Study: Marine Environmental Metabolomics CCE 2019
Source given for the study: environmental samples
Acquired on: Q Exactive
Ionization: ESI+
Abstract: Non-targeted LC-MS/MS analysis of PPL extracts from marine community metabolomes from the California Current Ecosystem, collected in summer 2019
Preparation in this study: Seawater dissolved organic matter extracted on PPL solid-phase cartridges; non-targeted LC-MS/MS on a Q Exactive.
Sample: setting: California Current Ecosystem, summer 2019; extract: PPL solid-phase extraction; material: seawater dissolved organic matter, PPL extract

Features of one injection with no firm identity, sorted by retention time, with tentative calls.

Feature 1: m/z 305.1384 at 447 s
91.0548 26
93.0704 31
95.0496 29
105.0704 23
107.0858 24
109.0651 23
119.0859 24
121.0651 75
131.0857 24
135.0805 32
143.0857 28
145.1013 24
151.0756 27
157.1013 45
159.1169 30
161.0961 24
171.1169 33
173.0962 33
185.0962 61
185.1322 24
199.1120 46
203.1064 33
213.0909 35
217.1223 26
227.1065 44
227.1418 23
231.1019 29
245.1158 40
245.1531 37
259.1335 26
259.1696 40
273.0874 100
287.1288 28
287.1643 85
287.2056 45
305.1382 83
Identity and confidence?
Ion formula C17H21O5+; adduct and structure open. Confidence 1.00.

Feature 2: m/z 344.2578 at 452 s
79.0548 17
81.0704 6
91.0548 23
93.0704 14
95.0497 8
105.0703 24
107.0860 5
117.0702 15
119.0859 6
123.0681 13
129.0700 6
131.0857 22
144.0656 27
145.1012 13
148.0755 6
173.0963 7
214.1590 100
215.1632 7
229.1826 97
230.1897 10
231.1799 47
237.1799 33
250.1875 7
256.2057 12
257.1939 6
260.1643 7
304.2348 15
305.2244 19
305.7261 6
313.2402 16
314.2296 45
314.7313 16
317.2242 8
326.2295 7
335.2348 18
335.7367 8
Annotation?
Ion formula probably C22H34NO2+. This scan alone may not settle the call. Confidence 0.82.

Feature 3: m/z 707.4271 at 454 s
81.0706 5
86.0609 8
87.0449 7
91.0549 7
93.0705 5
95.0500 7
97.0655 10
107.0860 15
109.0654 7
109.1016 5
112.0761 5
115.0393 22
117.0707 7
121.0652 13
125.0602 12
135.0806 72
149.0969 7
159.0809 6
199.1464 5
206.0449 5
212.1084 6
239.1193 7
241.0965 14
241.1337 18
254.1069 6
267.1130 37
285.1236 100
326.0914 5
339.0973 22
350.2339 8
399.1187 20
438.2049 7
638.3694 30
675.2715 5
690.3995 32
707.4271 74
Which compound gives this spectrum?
Tentative formulas, best first: C41H59N2O8+, score 0.58; C33H63N4O10S+, score 0.09. By mass alone: 149.0969 C10H13O+, 135.0806 C9H11O+, 125.0602 C7H9O2+, 121.0652 C8H9O+, 115.0393 C5H7O3+, 109.0654 C7H9O+, 107.0860 C8H11+, 97.0655 C6H9O+.

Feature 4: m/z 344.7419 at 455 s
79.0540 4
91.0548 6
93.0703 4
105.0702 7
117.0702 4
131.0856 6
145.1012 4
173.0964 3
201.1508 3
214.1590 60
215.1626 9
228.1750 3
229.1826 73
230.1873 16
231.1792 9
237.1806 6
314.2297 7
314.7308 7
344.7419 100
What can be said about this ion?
By mass alone: 131.0856 C10H11+, 105.0702 C8H9+, 93.0703 C7H9+, 91.0548 C7H7+, 79.0540 C6H7+.

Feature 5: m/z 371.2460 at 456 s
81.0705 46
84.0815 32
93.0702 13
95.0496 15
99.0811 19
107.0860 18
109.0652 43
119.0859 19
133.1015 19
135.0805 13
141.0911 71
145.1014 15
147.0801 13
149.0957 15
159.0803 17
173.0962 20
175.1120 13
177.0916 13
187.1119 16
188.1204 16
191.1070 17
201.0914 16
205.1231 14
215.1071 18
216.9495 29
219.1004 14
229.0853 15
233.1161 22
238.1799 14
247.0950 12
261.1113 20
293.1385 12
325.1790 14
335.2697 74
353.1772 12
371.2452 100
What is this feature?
Precursor loses HCl to 335.2697. By mass alone: 159.0803 C11H11O+, 141.0911 C8H13O2+, 119.0859 C9H11+, 109.0652 C7H9O+, 107.0860 C8H11+, 99.0811 C6H11O+, 84.0815 C5H10N+, 81.0705 C6H9+.

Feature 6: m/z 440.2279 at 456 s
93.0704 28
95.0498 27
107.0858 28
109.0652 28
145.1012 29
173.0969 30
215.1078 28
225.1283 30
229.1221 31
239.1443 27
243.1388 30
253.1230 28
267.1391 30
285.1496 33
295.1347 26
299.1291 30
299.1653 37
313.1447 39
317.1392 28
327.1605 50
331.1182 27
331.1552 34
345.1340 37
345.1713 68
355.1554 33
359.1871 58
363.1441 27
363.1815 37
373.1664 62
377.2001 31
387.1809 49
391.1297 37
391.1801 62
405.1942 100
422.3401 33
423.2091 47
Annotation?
Likely formula C22H30O8 ([M+NH4]+, ion C22H34NO8+). Confidence 0.95.

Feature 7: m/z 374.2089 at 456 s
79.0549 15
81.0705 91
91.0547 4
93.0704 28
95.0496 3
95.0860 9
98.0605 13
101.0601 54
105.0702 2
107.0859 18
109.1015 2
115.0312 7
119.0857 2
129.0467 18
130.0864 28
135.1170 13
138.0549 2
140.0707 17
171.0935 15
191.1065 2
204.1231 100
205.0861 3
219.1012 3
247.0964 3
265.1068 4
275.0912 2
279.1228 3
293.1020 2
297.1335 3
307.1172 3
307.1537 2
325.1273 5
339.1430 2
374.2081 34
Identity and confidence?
Tentative formulas, best first: C18H33NO5P+, score 0.09. By mass alone: 140.0707 C7H10NO2+, 135.1170 C10H15+, 130.0864 C6H12NO2+, 107.0859 C8H11+, 101.0601 C5H9O2+, 93.0704 C7H9+, 81.0705 C6H9+, 79.0549 C6H7+.

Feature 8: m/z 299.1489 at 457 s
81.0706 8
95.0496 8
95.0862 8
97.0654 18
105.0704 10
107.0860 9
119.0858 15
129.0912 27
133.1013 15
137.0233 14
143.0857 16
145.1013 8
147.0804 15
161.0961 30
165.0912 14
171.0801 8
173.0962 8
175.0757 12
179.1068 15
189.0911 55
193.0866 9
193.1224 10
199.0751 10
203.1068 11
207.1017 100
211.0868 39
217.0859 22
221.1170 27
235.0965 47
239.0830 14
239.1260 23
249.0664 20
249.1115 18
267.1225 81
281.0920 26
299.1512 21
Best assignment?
Likely formula C15H22O6 ([M+H]+, ion C15H23O6+). Confidence 0.89.

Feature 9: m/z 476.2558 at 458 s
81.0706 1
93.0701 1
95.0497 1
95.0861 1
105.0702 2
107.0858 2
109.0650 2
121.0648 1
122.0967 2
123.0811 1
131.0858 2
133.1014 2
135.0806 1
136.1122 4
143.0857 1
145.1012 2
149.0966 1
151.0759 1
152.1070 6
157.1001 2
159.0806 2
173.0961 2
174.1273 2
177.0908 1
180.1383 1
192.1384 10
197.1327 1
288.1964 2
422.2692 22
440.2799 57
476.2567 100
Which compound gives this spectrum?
Precursor loses HCl to 440.2799. By mass alone: 152.1070 C9H14NO+, 136.1122 C9H14N+.

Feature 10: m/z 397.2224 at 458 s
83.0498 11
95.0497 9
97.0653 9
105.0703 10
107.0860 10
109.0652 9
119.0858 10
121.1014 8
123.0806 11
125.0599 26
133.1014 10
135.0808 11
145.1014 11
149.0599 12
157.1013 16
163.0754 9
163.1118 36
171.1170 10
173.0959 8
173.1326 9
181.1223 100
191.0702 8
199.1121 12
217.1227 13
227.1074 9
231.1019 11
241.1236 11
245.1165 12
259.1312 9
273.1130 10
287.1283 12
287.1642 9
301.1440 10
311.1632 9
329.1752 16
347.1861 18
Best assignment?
Ion formula probably C21H33O7+. Confidence 0.77.

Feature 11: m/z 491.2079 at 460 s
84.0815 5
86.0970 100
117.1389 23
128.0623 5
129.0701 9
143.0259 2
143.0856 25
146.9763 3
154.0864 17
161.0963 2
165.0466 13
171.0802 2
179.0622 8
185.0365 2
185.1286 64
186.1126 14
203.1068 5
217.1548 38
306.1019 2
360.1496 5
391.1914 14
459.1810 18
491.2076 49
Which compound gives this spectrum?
Ion formula probably C23H37Cl2N2O5+. Confidence 0.75.

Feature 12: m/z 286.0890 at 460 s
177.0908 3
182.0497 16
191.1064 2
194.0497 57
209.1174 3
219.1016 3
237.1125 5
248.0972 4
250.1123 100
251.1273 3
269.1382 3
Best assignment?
Likely formula C11H16ClN5S ([M+H]+, ion C11H17ClN5S+). Confidence 0.72.

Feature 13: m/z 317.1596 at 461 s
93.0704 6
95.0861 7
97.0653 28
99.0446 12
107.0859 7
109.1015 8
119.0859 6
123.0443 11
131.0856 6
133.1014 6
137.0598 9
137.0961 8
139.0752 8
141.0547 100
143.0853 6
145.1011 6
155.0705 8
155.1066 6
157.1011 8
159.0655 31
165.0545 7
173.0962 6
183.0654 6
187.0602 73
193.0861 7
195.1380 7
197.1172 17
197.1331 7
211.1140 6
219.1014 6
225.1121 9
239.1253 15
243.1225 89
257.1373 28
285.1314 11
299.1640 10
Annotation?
Likely formula C15H24O7 ([M+H]+, ion C15H25O7+). Confidence 0.88.

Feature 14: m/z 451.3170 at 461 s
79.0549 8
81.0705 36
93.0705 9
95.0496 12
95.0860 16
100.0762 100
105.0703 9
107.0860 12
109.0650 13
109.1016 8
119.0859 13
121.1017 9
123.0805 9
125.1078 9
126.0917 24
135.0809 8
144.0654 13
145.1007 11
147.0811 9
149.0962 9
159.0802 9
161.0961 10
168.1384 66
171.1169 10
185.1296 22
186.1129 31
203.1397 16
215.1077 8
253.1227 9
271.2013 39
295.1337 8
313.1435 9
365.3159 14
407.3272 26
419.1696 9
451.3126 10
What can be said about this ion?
Likely formula C25H42N2O5 ([M+H]+, ion C25H43N2O5+). Confidence 0.84.

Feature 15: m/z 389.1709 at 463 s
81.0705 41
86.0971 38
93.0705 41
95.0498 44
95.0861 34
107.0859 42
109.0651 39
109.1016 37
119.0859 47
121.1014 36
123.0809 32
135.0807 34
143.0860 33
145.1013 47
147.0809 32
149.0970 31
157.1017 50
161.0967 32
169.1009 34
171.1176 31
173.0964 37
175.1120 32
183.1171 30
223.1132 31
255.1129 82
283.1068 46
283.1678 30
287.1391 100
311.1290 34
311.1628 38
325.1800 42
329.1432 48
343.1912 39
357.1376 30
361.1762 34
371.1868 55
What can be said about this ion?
Likely formula C20H24N2O6 ([M+H]+, ion C20H25N2O6+). This scan alone may not settle the call. Confidence 0.84.
